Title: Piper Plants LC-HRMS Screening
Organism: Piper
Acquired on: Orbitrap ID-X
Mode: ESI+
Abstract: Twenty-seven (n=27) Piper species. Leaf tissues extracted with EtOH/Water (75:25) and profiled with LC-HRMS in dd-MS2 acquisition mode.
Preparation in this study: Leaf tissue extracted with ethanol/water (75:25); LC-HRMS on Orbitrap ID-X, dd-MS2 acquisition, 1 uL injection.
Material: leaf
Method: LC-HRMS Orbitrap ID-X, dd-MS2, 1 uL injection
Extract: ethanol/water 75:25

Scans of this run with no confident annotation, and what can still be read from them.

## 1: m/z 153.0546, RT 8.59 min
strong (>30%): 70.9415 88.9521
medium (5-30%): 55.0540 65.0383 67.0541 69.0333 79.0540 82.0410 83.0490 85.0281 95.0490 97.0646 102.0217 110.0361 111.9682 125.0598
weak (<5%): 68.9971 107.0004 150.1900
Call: The ion is C8H9O3+. Much of the strong signal is not assigned to this ion.

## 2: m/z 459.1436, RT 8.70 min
strong (>30%): 123.0440 [C7H7O2+]
medium (5-30%): 145.0648 [C10H9O+] 147.0805 [C10H11O+] 161.0598 [C10H9O2+] 171.0807 [C12H11O+] 211.0756 [C14H11O2+] 213.0553 213.0916 227.0712 239.0711 267.1024
weak (<5%): 131.0492 [C9H7O+] 185.0599 199.0757 201.0550 [C12H9O3+] 225.0554 225.0920 235.0760 237.0918 253.0862 [C16H13O3+] 265.0866 369.1133
Call: Ion formula probably C27H23O7+. (p = 0.63)

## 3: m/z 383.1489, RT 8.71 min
strong (>30%): 163.0389 [C9H7O3+] 191.0700 [C11H11O3+] 235.0756 [C16H11O2+] 237.0913 [C16H13O2+] 263.0705 [C17H11O3+]
medium (5-30%): 147.0440 [C9H7O2+] 149.0595 [C9H9O2+] 195.0805 [C14H11O+] 207.0646 [C11H11O4+] 207.0813 211.0755 [C14H11O2+] 219.0807 [C16H11O+] 239.0704 [C15H11O3+] 251.0706 [C16H11O3+] 253.0861 [C16H13O3+] 255.1018 [C16H15O3+] 265.0862 [C17H13O3+] 279.0657 281.0813 282.0526 [C16H10O5+•] 291.0655 311.1284
Call: C22H23O6+; most likely C22H22O6 as [M+H]+. No structure assigned. (p = 0.78)

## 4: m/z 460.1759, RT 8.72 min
strong (>30%): 345.1355 [C22H19NO3+•]
medium (5-30%): 74.0962 [C4H12N+] 123.0438 [C7H7O2+] 161.0595 [C10H9O2+] 200.1068 [C13H14NO+] 210.0912 [C14H12NO+] 211.0993 213.0544 [C13H9O3+] 213.0904 [C14H13O2+] 224.1077 237.0907 [C16H13O2+] 252.1021 [C16H14NO2+] 254.0840 255.0890 [C15H13NO3+•] 280.0970 [C17H14NO3+] 330.1127 [C21H16NO3+] 344.1278 [C22H18NO3+]
weak (<5%): 124.0477 147.0441 147.0802 [C10H11O+] 197.0590 [C13H9O2+] 345.0872
Call: Ion formula probably C27H26NO6+. (p = 0.63)

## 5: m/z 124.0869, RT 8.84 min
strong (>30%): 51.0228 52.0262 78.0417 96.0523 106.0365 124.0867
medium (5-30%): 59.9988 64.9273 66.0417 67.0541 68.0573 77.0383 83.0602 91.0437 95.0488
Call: Small ions: 95.0488 C6H7O+, 83.0602 C4H7N2+, 77.0383 C6H5+, 67.0541 C5H7+, 51.0228 C4H3+.

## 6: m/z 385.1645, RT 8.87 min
strong (>30%): 123.0440 [C7H7O2+] 147.0440 [C9H7O2+] 148.0519 [C9H8O2+•] 163.0389 [C9H7O3+] 173.0598 [C11H9O2+] 208.0840 235.0754 [C16H11O2+] 236.0792 241.0491 [C14H9O4+] 242.0539 253.0852 [C16H13O3+] 254.0894 264.0747 270.0484 271.0924 282.0857
medium (5-30%): 160.0517 [C10H8O2+•] 207.0803 [C15H11O+] 239.0665 248.0828 [C17H12O2+•] 265.0858 [C17H13O3+] 267.0614
Call: Ion formula probably C22H25O6+. (p = 0.60)

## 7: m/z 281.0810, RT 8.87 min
strong (>30%): 165.0700 [C13H9+] 179.0857 [C14H11+] 184.0521 [C12H8O2+•] 193.0649 [C14H9O+] 207.0805 [C15H11O+] 211.0756 [C14H11O2+] 212.0471 [C13H8O3+•] 213.0549 [C13H9O3+] 235.0757 [C16H11O2+] 253.0858 [C16H13O3+] 281.0810 [C17H13O4+ (precursor)]
medium (5-30%): 141.0699 [C11H9+] 172.0522 183.0807 [C13H11O+] 189.0700 [C15H9+] 197.0599 [C13H9O2+] 200.0468 [C12H8O3+•] 210.0677 [C14H10O2+•] 217.0650 [C16H9O+] 225.0914 [C15H13O2+] 263.0706 [C17H11O3+] 266.0575
Call: C17H13O4+; most likely C17H12O4 as [M+H]+. No structure assigned. (p = 0.87)

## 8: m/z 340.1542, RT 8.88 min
strong (>30%): 123.0439 [C7H7O2+] 161.0597 [C10H9O2+] 253.0728 [C15H11NO3+•] 254.0769 295.1161
medium (5-30%): 103.0540 [C8H7+] 105.0697 [C8H9+] 115.0541 [C9H7+] 131.0491 [C9H7O+] 133.0647 [C9H9O+] 141.0699 [C11H9+] 147.0441 [C9H7O2+] 149.0597 [C9H9O2+] 169.0649 [C12H9O+] 173.0598 [C11H9O2+] 187.0755 [C12H11O2+] 203.0855 [C16H11+] 231.0809 [C17H11O+] 236.0672 239.1261 267.1212 294.1131
Call: Ion formula probably C20H22NO4+. (p = 0.76)

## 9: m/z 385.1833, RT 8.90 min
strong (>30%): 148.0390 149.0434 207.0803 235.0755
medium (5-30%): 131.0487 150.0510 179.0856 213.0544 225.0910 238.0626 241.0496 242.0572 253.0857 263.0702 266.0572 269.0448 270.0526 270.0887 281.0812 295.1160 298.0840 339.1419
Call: C22H26NO5+; most likely C22H25NO5 as [M+H]+. No structure assigned. What was isolated is the M+1 isotope of that ion. (p = 0.77)

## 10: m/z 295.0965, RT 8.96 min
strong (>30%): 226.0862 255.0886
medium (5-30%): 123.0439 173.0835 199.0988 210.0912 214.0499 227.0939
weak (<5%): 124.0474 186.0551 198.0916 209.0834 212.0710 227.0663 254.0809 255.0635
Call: The ion is C18H15O4+. May be an in-source fragment. Much of the strong signal is not assigned to this ion.

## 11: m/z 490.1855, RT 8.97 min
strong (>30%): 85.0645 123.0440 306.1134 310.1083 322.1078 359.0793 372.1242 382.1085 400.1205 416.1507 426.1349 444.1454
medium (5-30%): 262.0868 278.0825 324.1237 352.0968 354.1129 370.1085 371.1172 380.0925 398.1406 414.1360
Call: Small ions: 123.0440 C7H7O2+, 85.0645 C5H9O+.

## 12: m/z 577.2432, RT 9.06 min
strong (>30%): 307.0964 [C19H15O4+]
medium (5-30%): 123.0436 [C7H7O2+] 147.0437 [C9H7O2+] 165.0543 [C9H9O3+] 167.0699 [C9H11O3+] 175.0753 [C11H11O2+] 193.0856 [C11H13O3+] 251.0699 [C16H11O3+] 267.0650 [C16H11O4+] 279.1013 [C18H15O3+] 283.0611 289.0857 [C19H13O3+] 293.0811 [C18H13O4+] 295.0963 [C18H15O4+] 351.1222 [C21H19O5+] 439.1173
weak (<5%): 137.0594 139.0388 149.0594 173.0600 261.0911 485.1589
Call: Ion formula probably C33H37O9+. (p = 0.60)

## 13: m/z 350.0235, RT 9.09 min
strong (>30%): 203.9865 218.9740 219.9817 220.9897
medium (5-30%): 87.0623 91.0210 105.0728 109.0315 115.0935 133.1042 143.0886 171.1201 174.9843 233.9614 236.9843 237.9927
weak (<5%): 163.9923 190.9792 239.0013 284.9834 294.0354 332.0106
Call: Likely inorganic or metal-containing ion. (p = 0.80)

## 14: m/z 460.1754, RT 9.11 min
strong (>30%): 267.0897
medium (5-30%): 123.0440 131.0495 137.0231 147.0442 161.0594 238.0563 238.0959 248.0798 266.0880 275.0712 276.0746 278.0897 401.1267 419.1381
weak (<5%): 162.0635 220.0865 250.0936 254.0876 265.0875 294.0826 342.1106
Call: Ion formula probably C27H26NO6+. This ion alone may not settle the call.

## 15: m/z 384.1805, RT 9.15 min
strong (>30%): 120.0442 [C7H6NO+] 131.0490 [C9H7O+] 148.0392 [C8H6NO2+] 186.0914 [C12H12NO+] 217.1101 [C13H15NO2+•] 222.0916 [C15H12NO+] 224.1073 [C15H14NO+] 236.1075 238.1230 [C16H16NO+] 264.1023 266.1181 282.1496 292.0975 294.1133 310.1446 338.1392
medium (5-30%): 85.0645 [C5H9O+] 160.0755 [C10H10NO+] 172.0758 [C11H10NO+] 190.0865 [C11H12NO2+] 268.1338 384.1809 [C22H26NO5+ (precursor)]
Call: C22H26NO5+; most likely C22H25NO5 as [M+H]+. No structure assigned. (p = 0.83)

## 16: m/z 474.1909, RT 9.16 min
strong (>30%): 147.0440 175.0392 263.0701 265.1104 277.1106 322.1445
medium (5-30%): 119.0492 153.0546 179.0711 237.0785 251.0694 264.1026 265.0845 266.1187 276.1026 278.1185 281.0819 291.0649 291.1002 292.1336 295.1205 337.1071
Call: Ion formula probably C28H28NO6+.

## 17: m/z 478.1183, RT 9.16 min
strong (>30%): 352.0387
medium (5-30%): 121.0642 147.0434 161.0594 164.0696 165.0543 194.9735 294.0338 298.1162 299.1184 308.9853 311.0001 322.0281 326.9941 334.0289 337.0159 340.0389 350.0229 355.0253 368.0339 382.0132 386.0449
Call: Small ions: 121.0642 C8H9O+.

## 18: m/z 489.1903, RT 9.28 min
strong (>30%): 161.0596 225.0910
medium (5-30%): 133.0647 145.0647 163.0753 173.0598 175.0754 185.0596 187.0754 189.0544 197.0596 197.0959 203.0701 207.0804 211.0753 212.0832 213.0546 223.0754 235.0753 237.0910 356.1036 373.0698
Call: Tentative formulas, best first: C29H29O7+, score 0.83. Under C29H29O7+: peaks explained: 373.0698 C22H13O6+, 237.0910 C16H13O2+, 235.0753 C16H11O2+, 225.0910 C15H13O2+, 223.0754 C15H11O2+, 213.0546 C13H9O3+, 211.0753 C14H11O2+, 207.0804 C15H11O+, 203.0701 C12H11O3+, 197.0959 C14H13O+, 197.0596 C13H9O2+, 189.0544 C11H9O3+, 187.0754 C12H11O2+, 185.0596 C12H9O2+, 175.0754 C11H11O2+, 173.0598 C11H9O2+, 163.0753 C10H11O2+, 161.0596 C10H9O2+, 145.0647 C10H9O+, 133.0647 C9H9O+.

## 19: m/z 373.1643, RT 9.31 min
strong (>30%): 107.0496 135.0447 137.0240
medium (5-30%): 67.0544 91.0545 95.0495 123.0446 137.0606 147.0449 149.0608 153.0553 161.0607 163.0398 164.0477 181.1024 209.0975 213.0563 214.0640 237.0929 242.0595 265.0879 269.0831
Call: The ion is C21H25O6+. A better scan would help confirm this.

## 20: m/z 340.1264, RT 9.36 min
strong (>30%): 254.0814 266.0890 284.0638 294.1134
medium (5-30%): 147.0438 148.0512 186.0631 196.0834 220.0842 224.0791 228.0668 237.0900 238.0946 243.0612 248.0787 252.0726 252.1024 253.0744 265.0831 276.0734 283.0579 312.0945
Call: Ion formula probably C20H19O5+. What was isolated is the M+1 isotope of that ion.

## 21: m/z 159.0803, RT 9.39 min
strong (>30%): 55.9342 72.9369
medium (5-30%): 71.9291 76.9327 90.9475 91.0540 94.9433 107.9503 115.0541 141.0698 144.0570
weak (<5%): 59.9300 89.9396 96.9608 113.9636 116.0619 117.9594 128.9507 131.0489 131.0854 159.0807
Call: Likely inorganic or metal-containing ion. (p = 0.80)

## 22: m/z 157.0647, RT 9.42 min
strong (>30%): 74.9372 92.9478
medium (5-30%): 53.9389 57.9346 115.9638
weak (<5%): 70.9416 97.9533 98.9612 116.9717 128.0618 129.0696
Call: The ion is C11H9O+. This ion alone may not settle the call. Much of the strong signal is not assigned to this ion.
